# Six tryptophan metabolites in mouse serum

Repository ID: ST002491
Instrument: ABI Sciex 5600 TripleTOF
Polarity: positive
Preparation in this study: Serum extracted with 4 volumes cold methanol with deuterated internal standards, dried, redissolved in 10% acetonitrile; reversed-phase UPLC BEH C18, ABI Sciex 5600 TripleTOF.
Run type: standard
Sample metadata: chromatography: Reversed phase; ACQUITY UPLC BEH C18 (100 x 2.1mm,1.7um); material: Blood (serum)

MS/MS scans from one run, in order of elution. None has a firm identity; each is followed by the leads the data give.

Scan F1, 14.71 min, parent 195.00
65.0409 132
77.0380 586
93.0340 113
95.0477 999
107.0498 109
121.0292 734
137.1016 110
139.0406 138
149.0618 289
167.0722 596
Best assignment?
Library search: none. No confident formula.

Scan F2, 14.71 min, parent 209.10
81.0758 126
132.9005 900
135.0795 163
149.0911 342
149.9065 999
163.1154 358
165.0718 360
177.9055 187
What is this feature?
Likely inorganic or metal-containing ion. This scan alone may not settle the call.

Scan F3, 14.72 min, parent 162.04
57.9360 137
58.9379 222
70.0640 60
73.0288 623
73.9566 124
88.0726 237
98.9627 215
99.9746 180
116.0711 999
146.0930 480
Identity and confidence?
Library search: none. No confident formula.

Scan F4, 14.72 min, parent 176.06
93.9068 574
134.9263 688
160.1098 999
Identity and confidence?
Likely inorganic or metal-containing ion. This scan alone may not settle the call.

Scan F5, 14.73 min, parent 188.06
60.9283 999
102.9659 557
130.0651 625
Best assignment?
Likely inorganic or metal-containing ion. This scan alone may not settle the call.

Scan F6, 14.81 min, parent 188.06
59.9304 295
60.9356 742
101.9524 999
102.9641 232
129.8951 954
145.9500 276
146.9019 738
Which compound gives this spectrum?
Likely inorganic or metal-containing ion. This scan alone may not settle the call.

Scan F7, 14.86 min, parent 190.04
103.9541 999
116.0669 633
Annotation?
Likely inorganic or metal-containing ion. This scan alone may not settle the call.

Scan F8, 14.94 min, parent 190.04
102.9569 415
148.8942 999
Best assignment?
Likely inorganic or metal-containing ion. This scan alone may not settle the call.

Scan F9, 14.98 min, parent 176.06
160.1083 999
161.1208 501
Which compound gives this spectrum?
Likely inorganic or metal-containing ion. This scan alone may not settle the call.

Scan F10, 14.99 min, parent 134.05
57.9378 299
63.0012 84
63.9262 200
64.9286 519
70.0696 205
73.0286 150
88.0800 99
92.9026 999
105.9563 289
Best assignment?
Likely inorganic or metal-containing ion.

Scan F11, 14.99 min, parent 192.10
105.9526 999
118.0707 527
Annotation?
Likely inorganic or metal-containing ion. This scan alone may not settle the call.

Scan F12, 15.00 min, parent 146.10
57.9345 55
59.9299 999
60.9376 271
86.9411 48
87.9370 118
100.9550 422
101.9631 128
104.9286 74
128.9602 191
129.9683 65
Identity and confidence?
Likely inorganic or metal-containing ion.

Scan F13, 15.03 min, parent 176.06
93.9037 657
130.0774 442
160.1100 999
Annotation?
Likely inorganic or metal-containing ion. This scan alone may not settle the call.

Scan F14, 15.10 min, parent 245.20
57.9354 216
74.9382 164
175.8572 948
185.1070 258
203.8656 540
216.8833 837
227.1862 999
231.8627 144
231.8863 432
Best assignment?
Likely inorganic or metal-containing ion.

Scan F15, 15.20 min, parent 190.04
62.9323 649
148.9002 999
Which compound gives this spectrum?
Likely inorganic or metal-containing ion. This scan alone may not settle the call.

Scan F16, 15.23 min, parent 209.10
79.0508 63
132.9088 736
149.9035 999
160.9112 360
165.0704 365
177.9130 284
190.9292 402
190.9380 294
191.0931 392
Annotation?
Likely inorganic or metal-containing ion. This scan alone may not settle the call.

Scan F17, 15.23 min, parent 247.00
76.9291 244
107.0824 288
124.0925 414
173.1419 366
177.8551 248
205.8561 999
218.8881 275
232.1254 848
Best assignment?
Likely inorganic or metal-containing ion. This scan alone may not settle the call.

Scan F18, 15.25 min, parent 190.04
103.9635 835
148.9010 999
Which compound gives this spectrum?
Likely inorganic or metal-containing ion. This scan alone may not settle the call.

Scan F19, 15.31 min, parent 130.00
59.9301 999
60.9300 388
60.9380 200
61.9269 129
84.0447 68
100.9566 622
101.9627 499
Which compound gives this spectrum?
Likely inorganic or metal-containing ion.

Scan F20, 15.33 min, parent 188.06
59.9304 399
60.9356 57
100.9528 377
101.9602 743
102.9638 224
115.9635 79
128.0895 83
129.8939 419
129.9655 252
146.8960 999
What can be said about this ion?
Likely inorganic or metal-containing ion.

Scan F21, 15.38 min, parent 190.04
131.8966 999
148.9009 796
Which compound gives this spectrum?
Likely inorganic or metal-containing ion. This scan alone may not settle the call.

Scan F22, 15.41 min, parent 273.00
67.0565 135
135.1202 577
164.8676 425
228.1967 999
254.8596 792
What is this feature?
Likely inorganic or metal-containing ion. This scan alone may not settle the call.

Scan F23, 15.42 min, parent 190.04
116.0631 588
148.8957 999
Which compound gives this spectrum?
Likely inorganic or metal-containing ion. This scan alone may not settle the call.

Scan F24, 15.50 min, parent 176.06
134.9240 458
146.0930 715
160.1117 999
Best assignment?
Likely inorganic or metal-containing ion. This scan alone may not settle the call.

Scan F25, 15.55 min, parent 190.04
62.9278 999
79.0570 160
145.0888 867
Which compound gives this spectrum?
Likely inorganic or metal-containing ion. This scan alone may not settle the call.

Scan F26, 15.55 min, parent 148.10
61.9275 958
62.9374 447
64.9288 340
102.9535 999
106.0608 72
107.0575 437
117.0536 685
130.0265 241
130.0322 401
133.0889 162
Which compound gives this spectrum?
Likely inorganic or metal-containing ion. This scan alone may not settle the call.

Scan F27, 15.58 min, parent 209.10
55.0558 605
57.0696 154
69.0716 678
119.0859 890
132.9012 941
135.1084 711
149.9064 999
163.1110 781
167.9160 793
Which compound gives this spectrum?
Likely inorganic or metal-containing ion. This scan alone may not settle the call.

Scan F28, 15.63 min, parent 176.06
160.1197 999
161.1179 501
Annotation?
Likely inorganic or metal-containing ion. This scan alone may not settle the call.

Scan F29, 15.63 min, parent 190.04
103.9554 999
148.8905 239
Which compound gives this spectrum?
Likely inorganic or metal-containing ion. This scan alone may not settle the call.

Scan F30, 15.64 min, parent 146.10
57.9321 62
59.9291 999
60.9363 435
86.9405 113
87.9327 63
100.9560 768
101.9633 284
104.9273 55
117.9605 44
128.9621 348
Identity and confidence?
Likely inorganic or metal-containing ion.

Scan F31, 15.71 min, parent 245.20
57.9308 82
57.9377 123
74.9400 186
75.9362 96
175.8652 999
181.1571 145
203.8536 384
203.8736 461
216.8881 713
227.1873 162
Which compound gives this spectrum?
Likely inorganic or metal-containing ion.

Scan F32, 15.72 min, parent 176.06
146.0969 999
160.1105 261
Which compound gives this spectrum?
Likely inorganic or metal-containing ion. This scan alone may not settle the call.

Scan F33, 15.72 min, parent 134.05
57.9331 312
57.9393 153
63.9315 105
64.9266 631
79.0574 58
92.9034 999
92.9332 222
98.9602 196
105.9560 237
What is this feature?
Likely inorganic or metal-containing ion.

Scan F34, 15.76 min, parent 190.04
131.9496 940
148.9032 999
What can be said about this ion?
Likely inorganic or metal-containing ion. This scan alone may not settle the call.
